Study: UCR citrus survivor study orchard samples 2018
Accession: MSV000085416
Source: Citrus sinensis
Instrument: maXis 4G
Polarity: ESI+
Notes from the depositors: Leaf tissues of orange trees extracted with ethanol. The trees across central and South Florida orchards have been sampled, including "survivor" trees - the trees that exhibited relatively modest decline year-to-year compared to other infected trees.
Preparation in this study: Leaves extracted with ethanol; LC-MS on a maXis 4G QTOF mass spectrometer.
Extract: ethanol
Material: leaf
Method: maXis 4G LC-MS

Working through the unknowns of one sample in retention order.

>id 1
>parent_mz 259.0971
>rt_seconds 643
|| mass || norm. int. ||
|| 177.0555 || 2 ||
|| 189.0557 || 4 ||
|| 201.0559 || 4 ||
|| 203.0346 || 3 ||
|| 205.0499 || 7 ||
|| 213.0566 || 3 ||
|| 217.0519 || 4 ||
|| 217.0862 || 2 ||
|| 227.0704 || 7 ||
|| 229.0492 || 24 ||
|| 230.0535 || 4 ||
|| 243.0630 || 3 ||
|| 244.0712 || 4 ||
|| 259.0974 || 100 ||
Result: Candidate ion formulas, none certain: C15H15O4+ (score 0.95, explains 43%). Top candidate: [M+H]+ of C15H14O4. Assuming C15H15O4+: fragment formulas: 229.0492 C13H9O4+, 227.0704 C14H11O3+, 217.0862 C13H13O3+, 205.0499 C11H9O4+, 203.0346 C11H7O4+, 177.0555 C10H9O3+. Losses from the precursor: CH4O to 227.0704, C4H8 to 203.0346.

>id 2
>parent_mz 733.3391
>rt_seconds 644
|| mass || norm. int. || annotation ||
|| 229.0892 || 5 ||  ||
|| 233.0793 || 4 ||  ||
|| 245.0786 || 7 ||  ||
|| 257.0795 || 17 || C15H13O4+ ||
|| 258.0850 || 3 ||  ||
|| 267.0640 || 5 || C16H11O4+ ||
|| 271.0966 || 7 || C16H15O4+ ||
|| 299.0923 || 4 ||  ||
|| 313.1441 || 100 || C19H21O4+ ||
|| 314.1501 || 16 ||  ||
|| 325.1427 || 7 || C20H21O4+ ||
|| 381.2076 || 22 || C24H29O4+ ||
|| 382.2071 || 8 ||  ||
|| 733.3385 || 18 || C45H49O9+ precursor ||
Result: Ion formula probably C45H49O9+. Confidence 0.63.

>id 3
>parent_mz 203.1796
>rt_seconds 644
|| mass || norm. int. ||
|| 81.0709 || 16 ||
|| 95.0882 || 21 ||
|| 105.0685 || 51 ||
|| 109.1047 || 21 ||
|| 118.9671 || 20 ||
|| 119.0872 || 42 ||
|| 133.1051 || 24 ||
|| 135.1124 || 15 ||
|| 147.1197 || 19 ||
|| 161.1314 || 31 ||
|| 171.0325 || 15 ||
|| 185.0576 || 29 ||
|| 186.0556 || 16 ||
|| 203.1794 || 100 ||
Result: The ion is C15H23+. Much of the strong signal is not assigned to this ion.

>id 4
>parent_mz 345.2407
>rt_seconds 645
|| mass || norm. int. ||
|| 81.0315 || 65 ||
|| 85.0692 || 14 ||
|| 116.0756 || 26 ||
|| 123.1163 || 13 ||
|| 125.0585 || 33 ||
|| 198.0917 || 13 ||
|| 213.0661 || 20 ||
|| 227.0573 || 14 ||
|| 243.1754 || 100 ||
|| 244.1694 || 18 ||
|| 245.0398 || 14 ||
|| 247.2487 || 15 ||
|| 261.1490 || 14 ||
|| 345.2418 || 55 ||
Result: Ion formula probably C20H34NaO3+.

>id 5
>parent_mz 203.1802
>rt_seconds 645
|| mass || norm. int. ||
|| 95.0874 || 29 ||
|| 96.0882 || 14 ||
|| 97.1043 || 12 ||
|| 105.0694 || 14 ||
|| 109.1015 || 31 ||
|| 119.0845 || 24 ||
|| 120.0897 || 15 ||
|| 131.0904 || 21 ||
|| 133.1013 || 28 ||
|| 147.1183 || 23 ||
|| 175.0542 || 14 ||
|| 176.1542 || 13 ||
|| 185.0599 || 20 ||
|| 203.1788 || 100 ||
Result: Ion formula probably C15H23+.

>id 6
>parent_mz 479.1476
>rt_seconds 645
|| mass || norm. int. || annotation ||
|| 83.0093 || 3 ||  ||
|| 225.0494 || 3 ||  ||
|| 232.1367 || 3 ||  ||
|| 237.1090 || 4 ||  ||
|| 245.0790 || 4 ||  ||
|| 251.0690 || 100 || C16H11O3+ ||
|| 252.0706 || 16 ||  ||
|| 269.0785 || 18 || C14H14NaO4+ ||
|| 274.0703 || 3 ||  ||
|| 355.3350 || 2 ||  ||
|| 455.1557 || 3 ||  ||
|| 459.3463 || 6 ||  ||
|| 477.2442 || 4 ||  ||
|| 477.3537 || 4 ||  ||
Result: Ion formula probably C28H24NaO6+. A better scan would help confirm this. Confidence 0.89.

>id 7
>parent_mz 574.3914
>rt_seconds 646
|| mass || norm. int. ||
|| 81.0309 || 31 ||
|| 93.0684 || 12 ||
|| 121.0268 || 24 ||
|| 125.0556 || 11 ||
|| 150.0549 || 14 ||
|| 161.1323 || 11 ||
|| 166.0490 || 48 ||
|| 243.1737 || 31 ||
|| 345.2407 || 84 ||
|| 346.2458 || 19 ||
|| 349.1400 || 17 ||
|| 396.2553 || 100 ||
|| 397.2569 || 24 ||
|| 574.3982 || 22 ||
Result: Fragments with one fitting formula: 161.1323 C12H17+.

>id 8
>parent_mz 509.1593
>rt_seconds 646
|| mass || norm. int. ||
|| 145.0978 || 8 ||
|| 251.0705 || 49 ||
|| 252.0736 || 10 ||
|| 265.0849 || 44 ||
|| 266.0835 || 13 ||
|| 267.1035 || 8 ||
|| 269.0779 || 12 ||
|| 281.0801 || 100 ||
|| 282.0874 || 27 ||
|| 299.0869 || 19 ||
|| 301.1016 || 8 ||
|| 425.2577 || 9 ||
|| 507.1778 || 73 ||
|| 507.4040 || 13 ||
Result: Reads as metal adduct ion. Confidence 0.55.

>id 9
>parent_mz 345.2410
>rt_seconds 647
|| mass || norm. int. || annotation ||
|| 81.0310 || 17 || C3H6NaO+ ||
|| 105.0692 || 22 || C8H9+ ||
|| 121.1046 || 16 ||  ||
|| 125.0565 || 86 || C5H10NaO2+ ||
|| 126.0644 || 19 ||  ||
|| 149.1329 || 22 || C11H17+ loss of C9H17NaO3 ||
|| 163.1447 || 22 ||  ||
|| 169.0882 || 16 ||  ||
|| 176.9999 || 22 ||  ||
|| 227.0685 || 17 ||  ||
|| 243.1738 || 100 || C17H23O+ loss of C3H11NaO2 ||
|| 245.0800 || 27 ||  ||
|| 246.0939 || 17 ||  ||
|| 343.2200 || 16 ||  ||
Result: C20H34NaO3+; most likely C20H34O3 as [M+Na]+. No structure assigned. A better scan would help confirm this. Confidence 0.71.

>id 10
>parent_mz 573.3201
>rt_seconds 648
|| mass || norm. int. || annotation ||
|| 81.0316 || 21 || C3H6NaO+ ||
|| 81.0699 || 6 || C6H9+ ||
|| 91.0565 || 5 ||  ||
|| 95.0892 || 4 ||  ||
|| 121.0281 || 8 || C7H5O2+ ||
|| 125.0611 || 7 ||  ||
|| 243.1716 || 26 || C15H24NaO+ ||
|| 345.2415 || 100 ||  ||
|| 346.2466 || 23 ||  ||
|| 347.2465 || 4 ||  ||
|| 349.1398 || 8 || C20H22NaO4+ ||
|| 354.1285 || 5 ||  ||
|| 556.4653 || 4 ||  ||
|| 571.2842 || 5 ||  ||
Result: Ion formula probably C34H46NaO6+. Confidence 0.57.

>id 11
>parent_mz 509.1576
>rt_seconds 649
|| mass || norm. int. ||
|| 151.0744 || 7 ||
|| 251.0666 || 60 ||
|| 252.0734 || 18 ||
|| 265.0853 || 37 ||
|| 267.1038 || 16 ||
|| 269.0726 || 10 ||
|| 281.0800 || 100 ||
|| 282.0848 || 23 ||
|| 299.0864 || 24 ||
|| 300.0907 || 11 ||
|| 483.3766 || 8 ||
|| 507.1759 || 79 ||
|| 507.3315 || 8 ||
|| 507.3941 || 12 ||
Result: Reads as metal adduct ion. Confidence 0.55.

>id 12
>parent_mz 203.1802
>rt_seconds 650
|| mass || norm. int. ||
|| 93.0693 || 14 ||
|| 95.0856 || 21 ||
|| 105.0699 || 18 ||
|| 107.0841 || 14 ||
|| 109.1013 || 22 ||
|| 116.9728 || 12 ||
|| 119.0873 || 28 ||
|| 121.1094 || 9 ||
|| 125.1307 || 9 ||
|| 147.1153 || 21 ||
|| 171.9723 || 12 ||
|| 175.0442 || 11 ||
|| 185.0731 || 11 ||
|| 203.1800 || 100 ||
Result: Ion formula probably C15H23+.

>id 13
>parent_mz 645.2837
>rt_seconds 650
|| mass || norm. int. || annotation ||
|| 186.0649 || 4 ||  ||
|| 189.0596 || 6 ||  ||
|| 243.1022 || 4 || C15H15O3+ ||
|| 265.0818 || 42 ||  ||
|| 266.0888 || 11 ||  ||
|| 267.0998 || 4 || C15H16NaO3+ ||
|| 310.1081 || 4 ||  ||
|| 319.0945 || 5 || C18H16NaO4+ ||
|| 334.1182 || 41 ||  ||
|| 335.1252 || 26 || C19H20NaO4+ ||
|| 336.1306 || 9 ||  ||
|| 339.1165 || 5 || C27H15+ ||
|| 403.1871 || 26 || C24H28NaO4+ ||
|| 645.2845 || 100 || C39H42NaO7+ precursor ||
Result: C39H42NaO7+; most likely C39H42O7 as [M+Na]+. No structure assigned. Confidence 0.88.

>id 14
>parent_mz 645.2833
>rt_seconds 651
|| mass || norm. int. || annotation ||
|| 243.1011 || 3 || C15H15O3+ ||
|| 265.0444 || 3 ||  ||
|| 265.0831 || 48 || C15H14NaO3+ ||
|| 266.0913 || 4 ||  ||
|| 267.0955 || 3 ||  ||
|| 334.1189 || 25 ||  ||
|| 335.1240 || 17 || C19H20NaO4+ ||
|| 336.1302 || 4 ||  ||
|| 403.1914 || 10 || C26H27O4+ ||
|| 404.1961 || 5 ||  ||
|| 575.2168 || 3 ||  ||
|| 643.3116 || 4 ||  ||
|| 643.4745 || 3 ||  ||
|| 645.2838 || 100 || C39H42NaO7+ precursor ||
Result: C39H42NaO7+; most likely C39H42O7 as [M+Na]+. No structure assigned. Confidence 0.89.

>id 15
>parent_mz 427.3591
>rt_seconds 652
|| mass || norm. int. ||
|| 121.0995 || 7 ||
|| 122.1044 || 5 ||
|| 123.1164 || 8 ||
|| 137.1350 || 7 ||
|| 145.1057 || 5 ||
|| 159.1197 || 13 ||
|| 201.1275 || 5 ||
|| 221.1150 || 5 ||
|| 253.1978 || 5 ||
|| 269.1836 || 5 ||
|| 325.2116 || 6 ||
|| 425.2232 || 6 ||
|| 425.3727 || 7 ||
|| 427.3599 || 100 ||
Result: Fragments with one fitting formula: 123.1164 C9H15+.

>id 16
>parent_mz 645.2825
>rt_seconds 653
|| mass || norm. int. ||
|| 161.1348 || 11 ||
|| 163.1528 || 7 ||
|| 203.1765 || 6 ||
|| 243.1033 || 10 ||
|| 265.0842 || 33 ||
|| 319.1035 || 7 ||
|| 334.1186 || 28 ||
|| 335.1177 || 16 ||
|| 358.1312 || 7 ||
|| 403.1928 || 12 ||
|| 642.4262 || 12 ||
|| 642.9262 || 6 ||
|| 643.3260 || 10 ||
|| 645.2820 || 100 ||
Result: The ion is C39H42NaO7+. A better scan would help confirm this.

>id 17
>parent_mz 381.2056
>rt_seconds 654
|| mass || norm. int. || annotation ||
|| 143.0824 || 4 ||  ||
|| 145.0628 || 5 ||  ||
|| 159.0467 || 4 ||  ||
|| 193.1012 || 4 || C15H13+ loss of C9H16O4 ||
|| 203.0329 || 6 || C11H7O4+ loss of C13H22 ||
|| 215.0341 || 6 || C12H7O4+ loss of C12H22 ||
|| 215.0686 || 4 ||  ||
|| 257.0779 || 26 ||  ||
|| 271.1052 || 7 ||  ||
|| 313.1445 || 100 || C19H21O4+ loss of C5H8 ||
|| 314.1473 || 16 ||  ||
|| 325.1420 || 8 || C20H21O4+ loss of C4H8 ||
|| 339.1565 || 4 ||  ||
|| 381.2069 || 15 || C24H29O4+ precursor ||
Result: Ion formula probably C24H29O4+. Confidence 0.61.

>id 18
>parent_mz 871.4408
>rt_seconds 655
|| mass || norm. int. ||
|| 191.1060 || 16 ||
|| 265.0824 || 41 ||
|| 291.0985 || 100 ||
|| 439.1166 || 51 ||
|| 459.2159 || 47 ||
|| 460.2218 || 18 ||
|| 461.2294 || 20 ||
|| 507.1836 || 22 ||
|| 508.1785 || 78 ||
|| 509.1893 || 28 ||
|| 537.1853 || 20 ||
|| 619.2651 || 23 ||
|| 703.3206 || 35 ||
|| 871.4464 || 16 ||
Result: Unknown.

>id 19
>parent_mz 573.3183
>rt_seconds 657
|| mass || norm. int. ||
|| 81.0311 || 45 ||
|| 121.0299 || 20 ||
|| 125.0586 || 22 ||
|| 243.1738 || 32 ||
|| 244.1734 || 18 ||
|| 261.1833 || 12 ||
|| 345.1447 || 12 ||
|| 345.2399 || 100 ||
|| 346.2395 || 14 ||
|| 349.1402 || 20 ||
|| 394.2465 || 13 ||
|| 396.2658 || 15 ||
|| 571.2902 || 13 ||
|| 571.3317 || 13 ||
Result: No annotation.

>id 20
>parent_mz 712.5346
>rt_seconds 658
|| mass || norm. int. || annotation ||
|| 231.2105 || 15 || C17H27+ ||
|| 243.2083 || 10 ||  ||
|| 248.2367 || 18 || C17H30N+ ||
|| 260.2376 || 100 || C18H30N+ ||
|| 261.2392 || 22 ||  ||
|| 278.2468 || 12 || C18H32NO+ ||
|| 514.4598 || 12 || C34H60NO2+ loss of C6H14O7 ||
|| 515.4633 || 7 || C38H59+ loss of C2H15NO9 ||
|| 516.4752 || 9 ||  ||
|| 532.4730 || 93 || C34H62NO3+ loss of C6H12O6 ||
|| 533.4749 || 41 ||  ||
|| 694.5228 || 84 || C40H72NO8+ loss of H2O ||
|| 695.5302 || 39 || C40H73NO8+• ||
|| 696.5348 || 15 ||  ||
Result: A weak lead: HexCer 34:3;O3, C40H73NO9, [M+H]+. Confidence 0.57.

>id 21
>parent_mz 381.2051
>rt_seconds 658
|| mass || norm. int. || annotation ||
|| 93.0694 || 5 || C7H9+ ||
|| 215.0685 || 10 ||  ||
|| 227.1001 || 6 ||  ||
|| 229.0819 || 5 ||  ||
|| 257.0788 || 26 ||  ||
|| 258.0835 || 6 ||  ||
|| 271.0948 || 16 ||  ||
|| 283.0964 || 5 || C17H15O4+ loss of C7H14 ||
|| 313.1420 || 100 || C19H21O4+ loss of C5H8 ||
|| 314.1502 || 14 || C19H22O4+• ||
|| 315.1376 || 6 || C22H19O2+ loss of C2H10O2 ||
|| 325.1393 || 6 ||  ||
|| 360.0357 || 6 ||  ||
|| 381.2019 || 21 || C24H29O4+ precursor ||
Result: C24H29O4+; most likely C24H28O4 as [M+H]+. No structure assigned. A better scan would help confirm this. Confidence 0.71.

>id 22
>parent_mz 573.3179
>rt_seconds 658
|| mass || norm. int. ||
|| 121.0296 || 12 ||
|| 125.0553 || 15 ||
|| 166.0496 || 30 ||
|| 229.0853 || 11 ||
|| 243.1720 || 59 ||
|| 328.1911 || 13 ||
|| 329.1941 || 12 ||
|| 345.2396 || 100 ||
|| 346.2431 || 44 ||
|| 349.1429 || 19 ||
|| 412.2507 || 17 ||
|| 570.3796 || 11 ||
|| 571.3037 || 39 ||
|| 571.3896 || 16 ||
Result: Unknown.

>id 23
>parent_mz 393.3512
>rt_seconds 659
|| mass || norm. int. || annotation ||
|| 81.0690 || 34 || C6H9+ ||
|| 83.0854 || 100 || C6H11+ ||
|| 97.1017 || 13 || C7H13+ ||
|| 105.0703 || 5 || C8H9+ ||
|| 107.0854 || 5 || C8H11+ ||
|| 133.1017 || 9 || C10H13+ ||
|| 139.1475 || 24 || C10H19+ ||
|| 157.1013 || 11 || C12H13+ ||
|| 159.1191 || 10 ||  ||
|| 201.1617 || 5 ||  ||
|| 253.1926 || 14 ||  ||
|| 295.2396 || 6 ||  ||
|| 309.2578 || 11 || C23H33+ loss of C6H12 ||
|| 393.3502 || 78 || C29H45+ precursor ||
Result: Ion formula probably C29H45+. Another ion of the same compound would help confirm this. Confidence 0.72.

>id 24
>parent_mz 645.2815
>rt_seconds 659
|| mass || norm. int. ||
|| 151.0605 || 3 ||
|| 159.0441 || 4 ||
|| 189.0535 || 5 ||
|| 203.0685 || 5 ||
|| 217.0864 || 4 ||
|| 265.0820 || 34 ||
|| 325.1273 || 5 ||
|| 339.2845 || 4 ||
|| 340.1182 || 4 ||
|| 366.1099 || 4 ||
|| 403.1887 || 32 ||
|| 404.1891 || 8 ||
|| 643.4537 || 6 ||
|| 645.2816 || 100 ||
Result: The ion is C39H42NaO7+. A better scan would help confirm this.

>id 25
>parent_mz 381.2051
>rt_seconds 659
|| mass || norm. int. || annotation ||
|| 173.1022 || 6 ||  ||
|| 201.0528 || 6 ||  ||
|| 203.0343 || 7 || C11H7O4+ loss of C13H22 ||
|| 229.0856 || 9 || C14H13O3+ loss of C10H16O ||
|| 243.1055 || 5 ||  ||
|| 245.0776 || 5 ||  ||
|| 257.0790 || 11 ||  ||
|| 258.0877 || 5 ||  ||
|| 259.0966 || 9 || C15H15O4+ loss of C9H14 ||
|| 271.0938 || 13 ||  ||
|| 313.1427 || 100 || C19H21O4+ loss of C5H8 ||
|| 314.1521 || 24 || C19H22O4+• ||
|| 339.1621 || 6 ||  ||
|| 381.1996 || 14 ||  ||
Result: C24H29O4+; most likely C24H28O4 as [M+H]+. No structure assigned. A better scan would help confirm this. Confidence 0.71.

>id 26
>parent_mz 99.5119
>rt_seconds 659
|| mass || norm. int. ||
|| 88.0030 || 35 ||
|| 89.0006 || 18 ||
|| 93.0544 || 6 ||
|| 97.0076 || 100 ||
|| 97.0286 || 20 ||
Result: Not annotated.

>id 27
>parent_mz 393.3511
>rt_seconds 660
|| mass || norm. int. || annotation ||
|| 81.0688 || 23 ||  ||
|| 83.0852 || 100 || C6H11+ ||
|| 97.1000 || 9 ||  ||
|| 107.0862 || 7 || C8H11+ ||
|| 133.1018 || 7 || C10H13+ ||
|| 139.1479 || 18 || C10H19+ ||
|| 147.1173 || 9 || C11H15+ ||
|| 157.1012 || 8 || C12H13+ ||
|| 185.1349 || 5 ||  ||
|| 201.1649 || 5 ||  ||
|| 253.1969 || 6 ||  ||
|| 295.2441 || 7 ||  ||
|| 309.2572 || 17 || C23H33+ loss of C6H12 ||
|| 393.3520 || 75 || C29H45+ precursor ||
Result: Ion formula probably C29H45+. Confidence 0.68.
Structure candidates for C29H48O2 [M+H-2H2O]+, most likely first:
- 7alpha-Hydroxystigmasterol, CCC(C=CC(C)C1CCC2C3C(O)C=C4CC(O)CCC4(C)C3CCC12C)C(C)C: 24%
- CCC(C=CC(C)C1CCC2C3CC=C4CC(O)CC(O)C4(C)C3CCC12C)C(C)C: 11%
- CCC(C=CC(C)C1CCC2C3CC=C4CC(O)CCC4(C)C3(O)CCC12C)C(C)C: 3%
- not listed: 62%

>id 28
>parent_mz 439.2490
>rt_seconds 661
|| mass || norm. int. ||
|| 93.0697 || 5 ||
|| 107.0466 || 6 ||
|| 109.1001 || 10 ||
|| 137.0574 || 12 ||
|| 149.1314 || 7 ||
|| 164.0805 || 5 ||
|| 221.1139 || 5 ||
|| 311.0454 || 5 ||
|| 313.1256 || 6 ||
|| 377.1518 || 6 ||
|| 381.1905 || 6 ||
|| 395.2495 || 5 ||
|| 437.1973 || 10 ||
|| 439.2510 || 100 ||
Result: Fragments with one fitting formula: 93.0697 C7H9+.

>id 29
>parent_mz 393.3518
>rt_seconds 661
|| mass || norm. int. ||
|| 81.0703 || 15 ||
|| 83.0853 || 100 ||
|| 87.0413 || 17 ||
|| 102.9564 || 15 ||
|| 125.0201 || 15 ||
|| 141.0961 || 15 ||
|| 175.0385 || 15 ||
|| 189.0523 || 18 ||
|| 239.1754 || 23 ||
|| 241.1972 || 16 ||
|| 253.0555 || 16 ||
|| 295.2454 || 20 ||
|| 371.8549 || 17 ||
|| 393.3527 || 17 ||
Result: Ion formula probably C29H45+. A better scan would help confirm this. Much of the strong signal is not assigned to this ion.
